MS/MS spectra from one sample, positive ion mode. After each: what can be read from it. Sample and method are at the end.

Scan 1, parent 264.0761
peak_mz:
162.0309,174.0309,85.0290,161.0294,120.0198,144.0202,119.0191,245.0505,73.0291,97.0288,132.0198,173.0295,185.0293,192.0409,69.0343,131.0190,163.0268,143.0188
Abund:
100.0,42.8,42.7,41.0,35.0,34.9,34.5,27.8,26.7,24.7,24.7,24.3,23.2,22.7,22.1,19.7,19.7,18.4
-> Fragments with one fitting formula: 97.0288 C5H5O2+. Formula: undetermined. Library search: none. Collision energy 27.5.

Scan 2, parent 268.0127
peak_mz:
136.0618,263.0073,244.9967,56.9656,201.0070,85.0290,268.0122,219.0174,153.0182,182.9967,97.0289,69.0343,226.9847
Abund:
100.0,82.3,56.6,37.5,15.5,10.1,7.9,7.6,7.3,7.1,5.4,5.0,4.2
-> Reads as metal adduct ion. Collision energy 27.5.

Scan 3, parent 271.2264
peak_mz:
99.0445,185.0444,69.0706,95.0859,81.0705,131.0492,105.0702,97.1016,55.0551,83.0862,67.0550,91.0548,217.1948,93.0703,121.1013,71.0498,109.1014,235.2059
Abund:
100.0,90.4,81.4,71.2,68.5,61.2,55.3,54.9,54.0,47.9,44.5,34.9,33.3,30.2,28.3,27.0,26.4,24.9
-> Composition C16H31O3+; not identified further. Collision energy 27.5.
Fragment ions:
m/z 235.2059 C16H27O+ (2 H2O lost)
m/z 217.1948 C16H25+ (3 H2O lost)
m/z 121.1013 C9H13+
m/z 109.1014 C8H13+
m/z 105.0702 C8H9+
m/z 99.0445 C5H7O2+
m/z 97.1016 C7H13+
m/z 95.0859 C7H11+
m/z 93.0703 C7H9+
m/z 91.0548 C7H7+
m/z 83.0862 C6H11+
m/z 81.0705 C6H9+
m/z 71.0498 C4H7O+
m/z 69.0706 C5H9+
m/z 67.0550 C5H7+
m/z 55.0551 C4H7+

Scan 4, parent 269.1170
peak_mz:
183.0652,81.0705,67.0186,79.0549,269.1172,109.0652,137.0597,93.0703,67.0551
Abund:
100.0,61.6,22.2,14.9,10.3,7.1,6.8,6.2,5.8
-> Fragments with one fitting formula: 137.0597 C8H9O2+, 109.0652 C7H9O+, 93.0703 C7H9+. Formula: undetermined. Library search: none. Collision energy 27.5.

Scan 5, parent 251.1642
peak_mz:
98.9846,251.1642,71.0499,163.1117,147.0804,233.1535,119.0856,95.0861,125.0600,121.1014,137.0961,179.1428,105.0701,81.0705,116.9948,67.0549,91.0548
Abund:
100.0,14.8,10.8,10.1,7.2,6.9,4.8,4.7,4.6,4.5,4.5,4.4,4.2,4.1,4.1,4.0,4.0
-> Likely formula C15H22O3 ([M+H]+, ion C15H23O3+). Some main peaks are unassigned, so the spectrum may be mixed. Collision energy 27.5.

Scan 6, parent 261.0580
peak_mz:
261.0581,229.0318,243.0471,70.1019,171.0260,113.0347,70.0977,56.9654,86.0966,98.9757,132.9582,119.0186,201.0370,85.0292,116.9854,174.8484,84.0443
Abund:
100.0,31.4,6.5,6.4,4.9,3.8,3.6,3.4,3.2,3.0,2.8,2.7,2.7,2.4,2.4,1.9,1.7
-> Losses from the precursor: H2O to 243.0471, CH4O to 229.0318. Fragments with one fitting formula: 113.0347 C4H5N2O2+, 84.0443 C4H6NO+. Formula: undetermined. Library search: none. Collision energy 27.5.

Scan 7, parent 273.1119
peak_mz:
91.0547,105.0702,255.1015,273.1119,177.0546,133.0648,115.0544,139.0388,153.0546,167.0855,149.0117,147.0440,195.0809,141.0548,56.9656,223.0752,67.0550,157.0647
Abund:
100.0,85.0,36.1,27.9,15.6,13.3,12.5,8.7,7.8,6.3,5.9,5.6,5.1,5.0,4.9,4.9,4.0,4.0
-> Likely formula C16H16O4 ([M+H]+, ion C16H17O4+). Collision energy 27.5.
Ranked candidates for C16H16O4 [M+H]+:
30% 2',6'-dihydroxy-4'-methoxydihydrochalcone, COc1cc(O)c(C(=O)CCc2ccccc2)c(O)c1
70% not listed
Fragment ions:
m/z 273.1119 precursor
m/z 255.1015 C16H15O3+ (H2O lost)
m/z 223.0752 C15H11O2+ (CH6O2 lost)
m/z 195.0809 C14H11O+ (C2H6O3 lost)
m/z 177.0546 C10H9O3+ (C6H8O lost)
m/z 167.0855 C13H11+
m/z 157.0647 C11H9O+
m/z 153.0546 C8H9O3+
m/z 147.0440 C9H7O2+
m/z 141.0548 C7H9O3+
m/z 139.0388 C7H7O3+
m/z 133.0648 C9H9O+
m/z 115.0544 C9H7+
m/z 105.0702 C8H9+
m/z 91.0547 C7H7+
m/z 67.0550 C5H7+

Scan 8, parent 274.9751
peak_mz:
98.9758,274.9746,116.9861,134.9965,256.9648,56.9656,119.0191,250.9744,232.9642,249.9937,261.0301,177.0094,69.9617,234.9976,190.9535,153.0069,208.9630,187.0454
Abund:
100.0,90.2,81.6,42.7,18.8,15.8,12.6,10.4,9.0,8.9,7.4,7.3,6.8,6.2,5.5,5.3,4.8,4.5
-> Reads as inorganic or metal-containing ion. Collision energy 27.5.

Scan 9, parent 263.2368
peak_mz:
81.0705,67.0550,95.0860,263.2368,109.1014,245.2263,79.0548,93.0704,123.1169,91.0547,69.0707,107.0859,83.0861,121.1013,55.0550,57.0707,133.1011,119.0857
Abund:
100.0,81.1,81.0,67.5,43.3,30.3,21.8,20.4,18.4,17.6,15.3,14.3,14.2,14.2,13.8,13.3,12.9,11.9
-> Composition C18H31O+; not identified further. Class: Fatty Acyls. Collision energy 27.5.
Fragment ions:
m/z 263.2368 precursor
m/z 245.2263 C18H29+ (H2O lost)
m/z 133.1011 C10H13+
m/z 123.1169 C9H15+
m/z 121.1013 C9H13+
m/z 119.0857 C9H11+
m/z 109.1014 C8H13+
m/z 107.0859 C8H11+
m/z 95.0860 C7H11+
m/z 93.0704 C7H9+
m/z 91.0547 C7H7+
m/z 83.0861 C6H11+
m/z 81.0705 C6H9+
m/z 79.0548 C6H7+
m/z 69.0707 C5H9+
m/z 67.0550 C5H7+
m/z 57.0707 C4H9+
m/z 55.0550 C4H7+

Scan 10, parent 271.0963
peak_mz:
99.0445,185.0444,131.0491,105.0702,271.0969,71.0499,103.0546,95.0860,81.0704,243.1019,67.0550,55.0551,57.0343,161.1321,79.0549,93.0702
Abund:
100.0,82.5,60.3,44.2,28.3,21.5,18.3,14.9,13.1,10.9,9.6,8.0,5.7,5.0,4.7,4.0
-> Ion formula probably C16H15O4+. Collision energy 27.5.
Fragment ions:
m/z 271.0969 precursor
m/z 243.1019 C15H15O3+ (CO lost)
m/z 131.0491 C9H7O+
m/z 105.0702 C8H9+
m/z 103.0546 C8H7+
m/z 99.0445 C5H7O2+
m/z 93.0702 C7H9+
m/z 81.0704 C6H9+
m/z 79.0549 C6H7+
m/z 71.0499 C4H7O+
m/z 67.0550 C5H7+
m/z 57.0343 C3H5O+
m/z 55.0551 C4H7+

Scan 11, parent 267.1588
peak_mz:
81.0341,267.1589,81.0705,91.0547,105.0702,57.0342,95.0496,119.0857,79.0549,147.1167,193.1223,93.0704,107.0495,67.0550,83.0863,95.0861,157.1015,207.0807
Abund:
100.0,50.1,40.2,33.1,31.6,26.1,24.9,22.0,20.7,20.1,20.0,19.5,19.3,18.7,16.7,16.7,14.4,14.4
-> Likely formula C15H22O4 ([M+H]+, ion C15H23O4+). Collision energy 27.5.
Ranked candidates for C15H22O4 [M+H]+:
14% O=C(CCCCCCCc1ccco1)OCC1CO1 (in silico)
86% not listed
Fragment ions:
m/z 267.1589 precursor
m/z 193.1223 C12H17O2+ (C3H6O2 lost)
m/z 157.1015 C12H13+
m/z 147.1167 C11H15+
m/z 119.0857 C9H11+
m/z 107.0495 C7H7O+
m/z 105.0702 C8H9+
m/z 95.0861 C7H11+
m/z 95.0496 C6H7O+
m/z 93.0704 C7H9+
m/z 91.0547 C7H7+
m/z 83.0863 C6H11+
m/z 81.0705 C6H9+
m/z 81.0341 C5H5O+
m/z 79.0549 C6H7+
m/z 67.0550 C5H7+
m/z 57.0342 C3H5O+

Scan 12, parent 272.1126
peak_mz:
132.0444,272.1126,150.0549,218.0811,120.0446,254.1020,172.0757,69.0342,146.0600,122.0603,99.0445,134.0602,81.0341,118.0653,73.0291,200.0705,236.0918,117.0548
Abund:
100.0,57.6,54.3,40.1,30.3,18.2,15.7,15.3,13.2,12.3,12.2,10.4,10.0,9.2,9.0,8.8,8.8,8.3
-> [M+H]+ of C12H17NO6, probably O=C(O)c1ccccc1NCC(O)C(O)C(O)CO. Collision energy 27.5.
Ranked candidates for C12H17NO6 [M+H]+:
72% O=C(O)c1ccccc1NCC(O)C(O)C(O)CO
28% not listed
Fragment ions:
m/z 272.1126 precursor
m/z 254.1020 C12H16NO5+ (H2O lost)
m/z 236.0918 C12H14NO4+ (2 H2O lost)
m/z 218.0811 C12H12NO3+ (3 H2O lost)
m/z 200.0705 C12H10NO2+ (H8O4 lost)
m/z 172.0757 C11H10NO+
m/z 150.0549 C8H8NO2+
m/z 146.0600 C9H8NO+
m/z 134.0602 C8H8NO+
m/z 132.0444 C8H6NO+
m/z 122.0603 C7H8NO+
m/z 120.0446 C7H6NO+
m/z 118.0653 C8H8N+
m/z 117.0548 C5H9O3+
m/z 99.0445 C5H7O2+
m/z 81.0341 C5H5O+
m/z 73.0291 C3H5O2+
m/z 69.0342 C4H5O+

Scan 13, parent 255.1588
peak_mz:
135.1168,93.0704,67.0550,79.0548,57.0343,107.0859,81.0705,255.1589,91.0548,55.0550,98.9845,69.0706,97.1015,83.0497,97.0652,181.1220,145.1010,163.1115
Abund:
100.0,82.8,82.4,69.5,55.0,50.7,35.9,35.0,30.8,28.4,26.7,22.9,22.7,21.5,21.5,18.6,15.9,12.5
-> Likely formula C14H22O4 ([M+H]+, ion C14H23O4+). Collision energy 27.5.
Fragment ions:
m/z 255.1589 precursor
m/z 181.1220 C11H17O2+ (C3H6O2 lost)
m/z 163.1115 C11H15O+ (C3H8O3 lost)
m/z 145.1010 C11H13+
m/z 135.1168 C10H15+
m/z 107.0859 C8H11+
m/z 97.1015 C7H13+
m/z 97.0652 C6H9O+
m/z 93.0704 C7H9+
m/z 91.0548 C7H7+
m/z 83.0497 C5H7O+
m/z 81.0705 C6H9+
m/z 79.0548 C6H7+
m/z 69.0706 C5H9+
m/z 67.0550 C5H7+
m/z 57.0343 C3H5O+
m/z 55.0550 C4H7+

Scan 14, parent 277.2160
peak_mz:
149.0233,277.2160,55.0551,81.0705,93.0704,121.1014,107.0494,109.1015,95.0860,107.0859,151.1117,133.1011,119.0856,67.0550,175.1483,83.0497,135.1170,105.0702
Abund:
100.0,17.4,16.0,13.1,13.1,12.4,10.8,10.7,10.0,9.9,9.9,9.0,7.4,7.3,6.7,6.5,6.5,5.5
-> Composition C18H29O2+; not identified further. Some main peaks are unassigned, so the spectrum may be mixed. Collision energy 27.5.

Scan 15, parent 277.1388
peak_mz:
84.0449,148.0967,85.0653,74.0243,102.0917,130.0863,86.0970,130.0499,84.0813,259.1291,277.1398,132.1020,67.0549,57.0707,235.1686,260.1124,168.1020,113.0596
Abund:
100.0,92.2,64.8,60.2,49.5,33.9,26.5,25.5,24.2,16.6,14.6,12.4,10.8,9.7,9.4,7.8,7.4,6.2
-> Likely formula C11H20N2O6 ([M+H]+, ion C11H21N2O6+). Class: Carboxylic acids and derivatives. Collision energy 27.5.
Fragment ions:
m/z 277.1398 precursor
m/z 260.1124 C11H18NO6+ (NH3 lost)
m/z 259.1291 C11H19N2O5+ (H2O lost)
m/z 168.1020 C9H14NO2+
m/z 148.0967 C6H14NO3+
m/z 132.1020 C6H14NO2+
m/z 130.0863 C6H12NO2+
m/z 130.0499 C5H8NO3+
m/z 113.0596 C6H9O2+
m/z 102.0917 C5H12NO+
m/z 86.0970 C5H12N+
m/z 85.0653 C5H9O+
m/z 84.0813 C5H10N+
m/z 84.0449 C4H6NO+
m/z 74.0243 C2H4NO2+
m/z 67.0549 C5H7+
m/z 57.0707 C4H9+

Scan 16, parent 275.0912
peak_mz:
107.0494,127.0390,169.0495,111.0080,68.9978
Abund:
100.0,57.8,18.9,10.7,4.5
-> [M+H]+ of C15H14O5, probably phloretin, O=C(CCc1ccc(O)cc1)c1c(O)cc(O)cc1O. Class: Linear 1,3-diarylpropanoids. Collision energy 27.5.
Ranked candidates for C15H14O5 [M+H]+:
88% phloretin, O=C(CCc1ccc(O)cc1)c1c(O)cc(O)cc1O
12% not listed
Fragment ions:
m/z 169.0495 C8H9O4+
m/z 127.0390 C6H7O3+
m/z 111.0080 C5H3O3+
m/z 107.0494 C7H7O+ hydroxybenzyl
m/z 68.9978 C3HO2+

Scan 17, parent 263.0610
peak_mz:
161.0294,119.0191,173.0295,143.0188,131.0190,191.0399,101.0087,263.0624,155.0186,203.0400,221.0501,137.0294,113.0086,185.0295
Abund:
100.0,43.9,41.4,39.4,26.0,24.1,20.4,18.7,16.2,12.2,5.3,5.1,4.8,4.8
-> Losses from the precursor: C2H4O2 to 203.0400, C5H8O4 to 131.0190, C6H10O5 to 101.0087. Formula: undetermined. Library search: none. Collision energy 27.5.

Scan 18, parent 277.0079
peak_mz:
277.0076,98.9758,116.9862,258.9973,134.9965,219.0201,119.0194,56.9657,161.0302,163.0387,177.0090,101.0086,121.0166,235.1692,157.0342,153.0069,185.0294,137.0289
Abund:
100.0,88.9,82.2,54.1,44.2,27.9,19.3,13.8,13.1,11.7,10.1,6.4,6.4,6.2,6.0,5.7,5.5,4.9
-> Likely calcium adduct ion: CaC4H13O11+. Collision energy 27.5.

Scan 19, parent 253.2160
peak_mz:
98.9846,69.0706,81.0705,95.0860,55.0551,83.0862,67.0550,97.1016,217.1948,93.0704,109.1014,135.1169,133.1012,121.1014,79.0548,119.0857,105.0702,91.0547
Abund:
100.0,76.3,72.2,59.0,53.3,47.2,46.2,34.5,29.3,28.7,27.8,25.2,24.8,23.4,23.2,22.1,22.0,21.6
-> Composition C16H29O2+; not identified further. Collision energy 27.5.
Fragment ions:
m/z 217.1948 C16H25+ (2 H2O lost)
m/z 135.1169 C10H15+
m/z 133.1012 C10H13+
m/z 121.1014 C9H13+
m/z 119.0857 C9H11+
m/z 109.1014 C8H13+
m/z 105.0702 C8H9+
m/z 97.1016 C7H13+
m/z 95.0860 C7H11+
m/z 93.0704 C7H9+
m/z 91.0547 C7H7+
m/z 83.0862 C6H11+
m/z 81.0705 C6H9+
m/z 79.0548 C6H7+
m/z 69.0706 C5H9+
m/z 67.0550 C5H7+
m/z 55.0551 C4H7+

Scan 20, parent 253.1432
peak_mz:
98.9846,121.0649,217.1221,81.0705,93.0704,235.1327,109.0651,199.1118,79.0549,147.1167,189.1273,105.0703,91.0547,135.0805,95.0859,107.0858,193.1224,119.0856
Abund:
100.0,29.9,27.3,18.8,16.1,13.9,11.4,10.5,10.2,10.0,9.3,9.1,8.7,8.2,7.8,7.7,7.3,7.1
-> Composition C14H21O4+; not identified further. Collision energy 27.5.
Fragment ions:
m/z 235.1327 C14H19O3+ (H2O lost)
m/z 217.1221 C14H17O2+ (2 H2O lost)
m/z 199.1118 C14H15O+ (3 H2O lost)
m/z 193.1224 C12H17O2+ (C2H4O2 lost)
m/z 189.1273 C13H17O+ (CH2O2 + H2O lost)
m/z 147.1167 C11H15+
m/z 135.0805 C9H11O+
m/z 121.0649 C8H9O+
m/z 119.0856 C9H11+
m/z 109.0651 C7H9O+
m/z 107.0858 C8H11+
m/z 105.0703 C8H9+
m/z 95.0859 C7H11+
m/z 93.0704 C7H9+
m/z 91.0547 C7H7+
m/z 81.0705 C6H9+
m/z 79.0549 C6H7+

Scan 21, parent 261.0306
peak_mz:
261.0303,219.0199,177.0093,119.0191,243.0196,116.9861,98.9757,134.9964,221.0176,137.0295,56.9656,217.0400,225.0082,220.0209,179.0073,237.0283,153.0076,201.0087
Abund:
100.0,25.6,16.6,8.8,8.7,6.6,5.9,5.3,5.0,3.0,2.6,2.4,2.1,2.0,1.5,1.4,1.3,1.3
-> Losses from the precursor: H2O to 243.0196, C2H2O to 219.0199. Formula: undetermined. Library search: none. Collision energy 27.5.

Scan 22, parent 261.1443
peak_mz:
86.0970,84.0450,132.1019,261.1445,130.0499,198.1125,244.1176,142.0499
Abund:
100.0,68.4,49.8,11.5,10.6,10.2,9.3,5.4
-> [M+H]+ of C11H20N2O5; a weak lead is gamma-Glutamylleucine, CC(C)CC(NC(=O)CCC(N)C(=O)O)C(=O)O or something close to it. Class: Carboxylic acids and derivatives. Collision energy 27.5.
Ranked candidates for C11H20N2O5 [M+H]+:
58% gamma-Glutamylleucine, CC(C)CC(NC(=O)CCC(N)C(=O)O)C(=O)O
15% gamma-Glu-Ile, CCC(C)C(NC(=O)CCC(N)C(=O)O)C(=O)O
8% 2-[[(4S)-4-amino-4-carboxybutanoyl]amino]hexanoic acid, CCCCC(NC(=O)CCC(N)C(=O)O)C(=O)O
19% not listed
Fragment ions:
m/z 261.1445 precursor
m/z 244.1176 C11H18NO5+ (NH3 lost)
m/z 198.1125 C10H16NO3+ (CH5NO2 lost)
m/z 142.0499 C6H8NO3+
m/z 132.1019 C6H14NO2+
m/z 130.0499 C5H8NO3+
m/z 86.0970 C5H12N+
m/z 84.0450 C4H6NO+

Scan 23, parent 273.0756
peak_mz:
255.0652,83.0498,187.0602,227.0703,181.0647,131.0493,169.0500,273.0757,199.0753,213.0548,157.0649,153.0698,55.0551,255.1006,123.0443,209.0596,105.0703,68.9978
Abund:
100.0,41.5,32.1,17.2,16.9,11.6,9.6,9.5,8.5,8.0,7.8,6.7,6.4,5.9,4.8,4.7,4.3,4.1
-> Likely formula C15H12O5 ([M+H]+, ion C15H13O5+). Collision energy 27.5.
Ranked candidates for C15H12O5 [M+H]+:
14% Thunberginol c, O=C1OC(c2ccc(O)cc2)Cc2cc(O)cc(O)c21
86% not listed
Fragment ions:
m/z 273.0757 precursor
m/z 255.0652 C15H11O4+ (H2O lost)
m/z 227.0703 C14H11O3+ (CH2O2 lost)
m/z 213.0548 C13H9O3+ (C2H4O2 lost)
m/z 209.0596 C14H9O2+ (CH2O2 + H2O lost)
m/z 199.0753 C13H11O2+ (C2H2O3 lost)
m/z 181.0647 C13H9O+ (C2H4O4 lost)
m/z 169.0500 C8H9O4+
m/z 157.0649 C11H9O+
m/z 153.0698 C12H9+
m/z 131.0493 C9H7O+
m/z 123.0443 C7H7O2+
m/z 105.0703 C8H9+
m/z 83.0498 C5H7O+
m/z 68.9978 C3HO2+
m/z 55.0551 C4H7+

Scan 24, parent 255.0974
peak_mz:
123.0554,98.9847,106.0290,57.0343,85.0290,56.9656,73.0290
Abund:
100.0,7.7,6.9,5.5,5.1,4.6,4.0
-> [M]+ of C11H15N2O5, probably Nicotinamide riboside, NC(=O)c1ccc[n+](C2OC(CO)C(O)C2O)c1. Collision energy 27.5.
Ranked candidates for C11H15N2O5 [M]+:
90% Nicotinamide riboside, NC(=O)c1ccc[n+](C2OC(CO)C(O)C2O)c1
10% not listed
Fragment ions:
m/z 123.0554 C6H7N2O+
m/z 106.0290 C6H4NO+
m/z 85.0290 C4H5O2+
m/z 73.0290 C3H5O2+
m/z 57.0343 C3H5O+

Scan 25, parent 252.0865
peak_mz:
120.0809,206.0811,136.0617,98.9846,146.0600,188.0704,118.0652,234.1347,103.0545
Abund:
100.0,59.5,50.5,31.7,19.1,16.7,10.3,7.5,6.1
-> [M+H]+ of C12H13NO5, probably n-carboxyacetyl-d-phenylalanine, O=C(O)CC(=O)NC(Cc1ccccc1)C(=O)O. Collision energy 27.5.
Ranked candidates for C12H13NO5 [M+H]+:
72% n-carboxyacetyl-d-phenylalanine, O=C(O)CC(=O)NC(Cc1ccccc1)C(=O)O
28% not listed
Fragment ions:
m/z 206.0811 C11H12NO3+ (CH2O2 lost)
m/z 188.0704 C11H10NO2+ (CH2O2 + H2O lost)
m/z 146.0600 C9H8NO+
m/z 120.0809 C8H10N+ phenylalanine immonium
m/z 118.0652 C8H8N+
m/z 103.0545 C8H7+

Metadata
Study organism: Morella rubra
Acquired on: Q Exactive
Title: Reference metabolome of Morella rubra, several tissues, redundant spectra removed
